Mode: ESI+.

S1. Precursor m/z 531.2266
strong (>30%): 354.149 396.195 422.175
medium (5-30%): 250.103 [C17H13FN+] 276.119 [C19H15FN+] 292.149 [C20H19FN+] 336.139 355.152 380.128 397.200 423.180
weak (<5%): 108.043 136.038 238.100 251.109 252.120 318.129 336.176 362.158 398.203 529.312 529.343
Assignment: Best ion formula, uncertain: C31H32FN2O5+. Estimated probability 0.58. It comes off at 348 s.

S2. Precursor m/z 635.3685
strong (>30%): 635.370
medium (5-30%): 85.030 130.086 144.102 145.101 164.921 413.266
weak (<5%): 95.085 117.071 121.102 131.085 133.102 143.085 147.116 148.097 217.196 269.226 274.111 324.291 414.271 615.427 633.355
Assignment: Small ions: 148.097 C6H14NO3+, 133.102 C10H13+, 121.102 C9H13+, 85.030 C4H5O2+. It comes off at 363 s.

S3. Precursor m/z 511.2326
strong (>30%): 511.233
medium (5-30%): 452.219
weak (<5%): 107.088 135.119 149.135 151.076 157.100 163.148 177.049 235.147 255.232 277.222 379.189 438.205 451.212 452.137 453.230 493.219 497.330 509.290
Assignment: Neutral losses: H2O to 493.219, C2H4O2 to 451.212, C5H8O4 to 379.189. Small ions: 149.135 C11H17+. Ranked ion formulas (unconfirmed): C28H30F3N4O2+ (87% of fragment height); C23H36N4O7P+ (82% of fragment height). It comes off at 392 s.

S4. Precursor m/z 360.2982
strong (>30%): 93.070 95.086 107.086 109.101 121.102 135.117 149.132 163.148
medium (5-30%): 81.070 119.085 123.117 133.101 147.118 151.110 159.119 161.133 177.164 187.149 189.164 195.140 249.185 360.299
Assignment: Best ion formula, uncertain: C24H39O2+. What was isolated is the M+1 isotope of that ion. Estimated probability 0.59. It comes off at 405 s.

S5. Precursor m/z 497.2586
strong (>30%): 336.175 378.222
medium (5-30%): 99.081 [C6H11O+] 238.100 280.150 [C19H19FN+] 337.180 379.227 404.203 405.205 413.234 431.244 [C31H31N2+ (loss of CH3FO2)] 449.259 495.307
weak (<5%): 155.010 306.126 318.171 376.207 380.237 414.251 432.246 495.350 497.263 [C32H34FN2O2+ (precursor)]
Assignment: Best ion formula, uncertain: C32H34FN2O2+. Estimated probability 0.59. It comes off at 418 s.
Ranked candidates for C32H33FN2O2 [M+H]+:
- C=CCC(O)CCn1c(-c2ccc(F)cc2)c(-c2ccccc2)c(C(=O)Nc2ccccc2)c1C(C)C, p=0.34
- something else, p=0.66

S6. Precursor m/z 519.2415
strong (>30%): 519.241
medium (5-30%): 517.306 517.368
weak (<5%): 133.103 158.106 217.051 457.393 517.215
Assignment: Best ion formula, uncertain: C32H33FN2NaO2+. Another ion of the same compound would help confirm this. It comes off at 420 s.

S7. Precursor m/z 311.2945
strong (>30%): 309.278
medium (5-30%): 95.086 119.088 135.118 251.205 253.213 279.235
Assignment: Ion C20H39O2+, likely [M+H]+ of C20H38O2; structure open. It comes off at 456 s.

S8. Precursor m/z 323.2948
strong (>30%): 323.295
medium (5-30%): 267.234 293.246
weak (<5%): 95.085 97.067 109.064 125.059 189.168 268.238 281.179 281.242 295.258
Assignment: Neutral losses: C4H8 to 267.234. Small ions: 97.067 C6H9O+. It comes off at 472 s.

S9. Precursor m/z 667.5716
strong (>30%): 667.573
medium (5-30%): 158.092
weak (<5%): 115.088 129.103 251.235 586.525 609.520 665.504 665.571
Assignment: Reads as inorganic or metal-containing ion. A better scan would help confirm this. Estimated probability 0.78. It comes off at 499 s.

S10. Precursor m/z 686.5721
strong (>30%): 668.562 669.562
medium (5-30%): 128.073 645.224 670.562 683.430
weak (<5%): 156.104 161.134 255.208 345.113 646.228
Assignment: Neutral losses: H2O to 668.562. Small ions: 128.073 C6H10NO2+. It comes off at 531 s.

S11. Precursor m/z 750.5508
strong (>30%): 750.548 [C41H77NNaO9+ (precursor)]
weak (<5%): 142.938 164.921 320.257 496.322 [C25H47NNaO7+] 634.429 [C34H61NNaO8+ (loss of C7H16O)]
Assignment: Composition C41H77NNaO9+; not identified further. Another ion of the same compound would help confirm this. Estimated probability 0.98. It comes off at 563 s.

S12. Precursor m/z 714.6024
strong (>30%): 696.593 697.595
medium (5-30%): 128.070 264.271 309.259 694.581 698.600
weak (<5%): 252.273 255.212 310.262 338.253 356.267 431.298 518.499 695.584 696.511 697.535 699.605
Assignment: Neutral losses: H2O to 696.593. Ranked ion formulas (unconfirmed): C40H80N3O7+ (87% of fragment height). It comes off at 572 s.

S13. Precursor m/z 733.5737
strong (>30%): 357.281 [C24H37O2+] 359.294 [C24H39O2+]
medium (5-30%): 135.116 [C10H15+] 149.136 161.133 [C12H17+] 163.148 [C12H19+] 164.921 195.139 [C12H19O2+] 221.153 [C14H21O2+] 235.170 [C15H23O2+] 247.171 [C16H23O2+] 249.186 [C16H25O2+] 263.203 [C17H27O2+] 321.258 [C24H33+] 341.282 [C24H37O+] 358.286 414.303 469.330 [C30H45O4+] 730.470 731.487 731.547 731.818
Assignment: Best ion formula, uncertain: C48H77O5+. Estimated probability 0.69. It comes off at 577 s.
Ranked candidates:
- CCC=CCC=CCC=CCC=CCC=CCCCCCCCC(=O)OC1CCC2(C)C(CCC3C2CC(O)C2(C)C(C(C)CCC(=O)O)CCC32)C1 as [M+H]+, p=0.09
- CC(CCC(=O)O)C1CCC2C3CCC4CC(OC(=O)CCC(C)C5CCC6C7CCC8CC(O)CCC8(C)C7CC(O)C56C)CCC4(C)C3CCC12C as [M+H-H2O]+, p=0.08
- CC(CCC(=O)OC1CCC2(C)C(C1)CC(O)C1C2CCC2(C)C(C(C)CCC(=O)O)CCC12)C1CCC2C3C(O)CC4CCCCC4(C)C3CCC12C as [M+H-H2O]+, p=0.05
- CC(CCC(=O)OC1CCC2(C)C(CCC3C2CC(O)C2(C)C(C(C)CCC(=O)O)CCC32)C1)C1CCC2C3CCC4CC(O)CCC4(C)C3CCC12C as [M+H-H2O]+, p=0.05
- CC(CCC(=O)OC1CCC2(C)C(C1)CC(O)C1C2CCC2(C)C(C(C)CCC(=O)O)CCC12)C1CCC2C3CCC4CC(O)CCC4(C)C3CCC12C as [M+H-H2O]+ (in silico), p=0.04
- something else, p=0.69

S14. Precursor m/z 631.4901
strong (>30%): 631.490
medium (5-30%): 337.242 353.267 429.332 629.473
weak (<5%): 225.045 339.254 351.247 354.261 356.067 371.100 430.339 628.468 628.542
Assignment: Ranked ion formulas (unconfirmed): C34H67N2O8+ (83% of fragment height). It comes off at 584 s.

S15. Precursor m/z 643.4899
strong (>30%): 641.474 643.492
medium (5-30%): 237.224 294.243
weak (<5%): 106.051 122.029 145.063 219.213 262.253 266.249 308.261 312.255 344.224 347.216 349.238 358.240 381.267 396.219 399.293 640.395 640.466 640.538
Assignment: Ranked ion formulas (unconfirmed): C35H67N2O8+ (81% of fragment height). It comes off at 594 s.

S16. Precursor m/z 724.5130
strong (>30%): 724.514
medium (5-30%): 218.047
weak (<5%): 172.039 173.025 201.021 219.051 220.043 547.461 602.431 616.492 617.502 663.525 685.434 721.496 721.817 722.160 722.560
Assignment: Ranked ion formulas (unconfirmed): C37H75NO10P+ (81% of fragment height). It comes off at 597 s.

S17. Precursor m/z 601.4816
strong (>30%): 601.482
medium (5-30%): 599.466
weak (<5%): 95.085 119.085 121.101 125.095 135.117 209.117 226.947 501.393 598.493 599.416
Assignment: Ranked ion formulas (unconfirmed): C38H65O5+ (77% of fragment height). It comes off at 627 s.

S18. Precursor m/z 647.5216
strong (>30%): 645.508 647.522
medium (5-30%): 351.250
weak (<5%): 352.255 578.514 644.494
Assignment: Reads as inorganic or metal-containing ion. A better scan would help confirm this. Estimated probability 0.72. It comes off at 629 s.

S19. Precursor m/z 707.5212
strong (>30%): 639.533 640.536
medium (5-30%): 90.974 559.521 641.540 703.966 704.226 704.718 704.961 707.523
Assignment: Ranked ion formulas (unconfirmed): C38H76O9P+ (68% of fragment height). It comes off at 681 s.

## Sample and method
Organism or sample type: Homo sapiens
Instrument: maXis
Preparation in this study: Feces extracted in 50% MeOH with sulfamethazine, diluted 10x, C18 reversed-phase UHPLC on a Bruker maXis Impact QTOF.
Extract: 50% methanol
Material: feces
Treatment: no buffer
Method: C18 RP-UHPLC, Bruker maXis Impact
Clinical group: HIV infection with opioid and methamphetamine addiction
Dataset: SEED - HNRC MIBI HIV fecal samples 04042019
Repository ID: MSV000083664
